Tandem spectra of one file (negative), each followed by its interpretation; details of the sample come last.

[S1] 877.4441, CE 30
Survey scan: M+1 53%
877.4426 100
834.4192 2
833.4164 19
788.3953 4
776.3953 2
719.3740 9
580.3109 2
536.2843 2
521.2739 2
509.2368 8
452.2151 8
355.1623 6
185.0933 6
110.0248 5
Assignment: Low-mass fragments fit 110.0248 C5H4NO2-. tR 198 s.

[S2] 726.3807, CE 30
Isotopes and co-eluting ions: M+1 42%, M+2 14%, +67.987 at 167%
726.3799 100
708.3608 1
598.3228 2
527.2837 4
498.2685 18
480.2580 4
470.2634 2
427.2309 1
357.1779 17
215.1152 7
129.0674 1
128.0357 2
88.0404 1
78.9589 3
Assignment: Low-mass fragments fit 129.0674 C5H9N2O2-, 128.0357 C5H6NO3-, 88.0404 C3H6NO2-. tR 204 s.

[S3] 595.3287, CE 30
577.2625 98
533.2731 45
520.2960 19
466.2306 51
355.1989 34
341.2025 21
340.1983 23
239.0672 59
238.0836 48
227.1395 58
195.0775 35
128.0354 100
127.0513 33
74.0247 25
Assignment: Ion C27H44N7O8-, likely [M-H]- of C27H45N7O8; structure open. Likely class: Polypeptides. What was isolated is the M+1 isotope of that ion. The spectrum may be mixed. tR 206 s.

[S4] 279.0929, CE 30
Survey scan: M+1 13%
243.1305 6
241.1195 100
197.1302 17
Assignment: Ion C11H18ClN2O4-, likely [M+Cl]- of C11H18N2O4; structure open. What was isolated is the M+2 isotope of that ion. tR 214 s.

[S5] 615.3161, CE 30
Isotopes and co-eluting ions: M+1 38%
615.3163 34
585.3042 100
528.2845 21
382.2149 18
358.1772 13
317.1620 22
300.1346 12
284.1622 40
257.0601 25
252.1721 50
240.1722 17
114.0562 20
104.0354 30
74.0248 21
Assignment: Best ion formula, uncertain: C30H43N6O8-. This ion alone may not settle the call. tR 219 s.

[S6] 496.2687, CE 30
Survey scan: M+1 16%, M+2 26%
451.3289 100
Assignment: Best ion formula, uncertain: C23H36N5O7-. What was isolated is the M+2 isotope of that ion. tR 222 s.

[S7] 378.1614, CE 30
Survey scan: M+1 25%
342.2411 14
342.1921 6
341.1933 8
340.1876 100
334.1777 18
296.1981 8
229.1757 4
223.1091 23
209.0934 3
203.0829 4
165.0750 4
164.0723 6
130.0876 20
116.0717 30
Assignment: Low-mass fragments fit 130.0876 C6H12NO2-, 116.0717 C5H10NO2-. tR 223 s.

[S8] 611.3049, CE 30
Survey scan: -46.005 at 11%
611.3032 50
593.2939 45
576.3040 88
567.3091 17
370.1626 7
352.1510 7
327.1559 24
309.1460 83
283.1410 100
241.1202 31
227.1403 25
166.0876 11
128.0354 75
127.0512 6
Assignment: Losses from the precursor: H2O to 593.2939. Low-mass fragments fit 166.0876 C9H12NO2-, 128.0354 C5H6NO3-, 127.0512 C5H7N2O2-. tR 227 s.

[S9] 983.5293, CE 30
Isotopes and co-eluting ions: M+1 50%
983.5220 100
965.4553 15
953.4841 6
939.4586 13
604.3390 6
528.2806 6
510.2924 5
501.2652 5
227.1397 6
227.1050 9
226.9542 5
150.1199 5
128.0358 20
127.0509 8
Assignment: Low-mass fragments fit 128.0358 C5H6NO3-, 127.0509 C5H7N2O2-. tR 228 s.

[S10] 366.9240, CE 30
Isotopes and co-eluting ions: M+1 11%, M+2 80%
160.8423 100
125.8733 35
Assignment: Likely inorganic or metal-containing ion. tR 230 s.

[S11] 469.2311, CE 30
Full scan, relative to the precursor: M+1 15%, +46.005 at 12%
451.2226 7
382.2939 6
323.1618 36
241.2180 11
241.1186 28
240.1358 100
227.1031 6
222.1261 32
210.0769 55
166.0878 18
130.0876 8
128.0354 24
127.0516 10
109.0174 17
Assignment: Candidate ion formulas, none certain: C21H33N4O8- (score 0.30, explains 84%). Low-mass fragments fit 166.0878 C9H12NO2-, 128.0354 C5H6NO3-, 127.0516 C5H7N2O2-. tR 232 s.

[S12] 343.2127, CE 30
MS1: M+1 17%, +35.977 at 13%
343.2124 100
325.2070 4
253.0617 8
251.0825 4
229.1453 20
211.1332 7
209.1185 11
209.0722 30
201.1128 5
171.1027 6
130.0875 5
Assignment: Main product ions: 229.1453 C12H21O4-, 211.1332 C12H19O3-, 209.1185 C12H17O3-, 201.1128 C10H17O4-, 171.1027 C9H15O3-. Ion C18H31O6-, likely [M-H]- of C18H32O6; structure open. tR 239 s.

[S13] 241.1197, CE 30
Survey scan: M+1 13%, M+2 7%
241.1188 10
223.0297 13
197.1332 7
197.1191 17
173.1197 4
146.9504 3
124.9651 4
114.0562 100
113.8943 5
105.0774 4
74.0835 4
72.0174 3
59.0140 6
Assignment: Ion C11H17N2O4-, likely [M-H]- of C11H18N2O4; structure open. Likely class: Carboxylic acids and derivatives. A better scan would help confirm this. tR 244 s.

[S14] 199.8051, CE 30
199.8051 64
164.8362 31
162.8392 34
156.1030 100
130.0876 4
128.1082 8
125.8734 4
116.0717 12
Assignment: Likely inorganic or metal-containing ion. A better scan would help confirm this. The spectrum may be mixed. tR 248 s.

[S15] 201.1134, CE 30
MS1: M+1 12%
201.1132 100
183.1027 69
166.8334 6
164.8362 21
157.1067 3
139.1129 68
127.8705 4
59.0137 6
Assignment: Peaks explained: 183.1027 C10H15O3-, 139.1129 C9H15O-. Likely Sebacic acid, O=C(O)CCCCCCCCC(=O)O (C10H18O4, [M-H]-). Likely class: Fatty Acyls. tR 252 s.
Candidates for C10H18O4 [M-H]-, with the chance of each: Sebacic acid, O=C(O)CCCCCCCCC(=O)O (0.79); other (0.21)

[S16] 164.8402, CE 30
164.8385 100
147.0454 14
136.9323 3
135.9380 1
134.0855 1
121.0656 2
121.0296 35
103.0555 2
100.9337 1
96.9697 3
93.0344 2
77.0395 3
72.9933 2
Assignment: Unknown. The spectrum may be mixed. tR 259 s.

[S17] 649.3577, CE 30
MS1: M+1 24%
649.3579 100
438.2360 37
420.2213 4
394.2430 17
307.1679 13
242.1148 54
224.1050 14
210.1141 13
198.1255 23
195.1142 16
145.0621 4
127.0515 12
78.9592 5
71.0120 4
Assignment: Low-mass fragments fit 145.0621 C5H9N2O3-, 127.0515 C5H7N2O2-. tR 262 s.

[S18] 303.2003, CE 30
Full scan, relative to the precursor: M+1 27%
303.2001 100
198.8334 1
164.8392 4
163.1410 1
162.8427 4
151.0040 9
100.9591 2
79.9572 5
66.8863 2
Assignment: Ion formula C16H31O3S-; adduct and structure open. A better scan would help confirm this. tR 273 s.

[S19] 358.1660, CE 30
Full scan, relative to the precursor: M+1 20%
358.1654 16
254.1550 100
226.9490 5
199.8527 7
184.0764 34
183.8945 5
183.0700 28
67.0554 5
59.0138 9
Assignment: Fragment formulas: 254.1550 C17H20NO-, 184.0764 C12H10NO-. Best ion formula, uncertain: C20H24NO5-. tR 276 s.

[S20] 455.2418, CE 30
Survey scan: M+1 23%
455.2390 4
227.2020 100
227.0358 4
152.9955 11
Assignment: Fragment formulas: 227.2020 C14H27O2-, 152.9955 C3H6O5P-. Tentatively the lipid LPG 14:0 (C20H41O9P, [M-H]-). tR 276 s.

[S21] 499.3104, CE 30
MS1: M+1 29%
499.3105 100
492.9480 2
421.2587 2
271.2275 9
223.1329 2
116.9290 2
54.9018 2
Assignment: Candidate ion formulas, none certain: C27H47O6S- (score 0.15, explains 46%). tR 277 s.

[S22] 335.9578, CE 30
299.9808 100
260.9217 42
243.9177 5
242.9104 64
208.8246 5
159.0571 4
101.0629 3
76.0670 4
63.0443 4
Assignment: Likely inorganic or metal-containing ion. tR 290 s.

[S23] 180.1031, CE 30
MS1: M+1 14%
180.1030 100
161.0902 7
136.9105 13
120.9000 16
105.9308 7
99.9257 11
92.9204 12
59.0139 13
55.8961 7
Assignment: Best ion formula, uncertain: C10H14NO2-. A better scan would help confirm this. tR 293 s.

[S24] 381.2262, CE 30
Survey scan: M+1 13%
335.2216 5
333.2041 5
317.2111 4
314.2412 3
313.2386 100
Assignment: Best ion formula, uncertain: C19H34NaO6-. This ion alone may not settle the call. tR 299 s.

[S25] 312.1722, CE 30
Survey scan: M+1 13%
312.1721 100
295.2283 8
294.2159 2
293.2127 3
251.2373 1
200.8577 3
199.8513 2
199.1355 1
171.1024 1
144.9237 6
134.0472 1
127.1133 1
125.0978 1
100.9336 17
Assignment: Low-mass fragments fit 134.0472 C5H4N5-, 127.1133 C8H15O-. tR 300 s.

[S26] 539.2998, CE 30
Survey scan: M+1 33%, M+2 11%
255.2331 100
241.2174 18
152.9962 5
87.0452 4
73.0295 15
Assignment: Fragments: 255.2331 C16H31O2-, 241.2174 C15H29O2-, 152.9962 C3H6O5P-, 73.0295 C3H5O2-. Ion C25H48O10P-, likely [M-H]- of C25H49O10P; structure open. Likely class: Glycerophospholipids. tR 306 s.

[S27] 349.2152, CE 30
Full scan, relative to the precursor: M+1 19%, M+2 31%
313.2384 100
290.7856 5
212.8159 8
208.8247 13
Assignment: Ion C18H34ClO4-, likely [M+Cl]- of C18H34O4; structure open. tR 315 s.

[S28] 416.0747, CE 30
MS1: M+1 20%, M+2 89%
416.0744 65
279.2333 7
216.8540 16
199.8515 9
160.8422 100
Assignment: Likely inorganic or metal-containing ion. tR 321 s.

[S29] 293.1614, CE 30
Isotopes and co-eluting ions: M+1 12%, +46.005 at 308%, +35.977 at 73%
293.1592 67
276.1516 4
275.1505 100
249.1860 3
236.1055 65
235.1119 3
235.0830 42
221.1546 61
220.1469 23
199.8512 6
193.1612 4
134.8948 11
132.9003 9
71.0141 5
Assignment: Losses from the precursor: H2O to 275.1505. Low-mass fragments fit 71.0141 C3H3O2-. tR 325 s.

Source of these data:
Species: Lacticaseibacillus casei
Acquired on: Thermo Orbitrap Exploris 120
Sample metadata: method: negative ion mode, reversed phase; dose: 1.5 mM; genotype: evolved strain; material: bacterial cells; medium: MRS; treatment: hydrogen peroxide oxidative stress; time: 2 hours
Title: Study on the metabolic pathways of evolutionary Lacticaseibacillus casei and wild-type Lacticaseibacillus casei under oxidative stress
